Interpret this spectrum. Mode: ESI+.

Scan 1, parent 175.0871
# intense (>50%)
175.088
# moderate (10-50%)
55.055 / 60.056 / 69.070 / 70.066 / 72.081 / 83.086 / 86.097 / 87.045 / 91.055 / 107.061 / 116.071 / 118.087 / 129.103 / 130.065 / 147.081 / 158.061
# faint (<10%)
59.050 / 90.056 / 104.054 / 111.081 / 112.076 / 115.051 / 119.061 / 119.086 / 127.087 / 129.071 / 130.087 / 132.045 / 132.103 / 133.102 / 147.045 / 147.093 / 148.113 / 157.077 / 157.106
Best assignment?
Ion C10H11N2O+, likely [M+H]+ of C10H10N2O; structure open. Collision energy 30.

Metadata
MS platform: Thermo Orbitrap Exploris 480
Sample metadata: clinical group: healthy control; material: feces; extract: 50% methanol, C18 solid phase extraction; sample source: Fecal sample; chromatography: Reversed phase; CORTECS UPLC T3 (50 x 2.1mm, 1.6um)
Title: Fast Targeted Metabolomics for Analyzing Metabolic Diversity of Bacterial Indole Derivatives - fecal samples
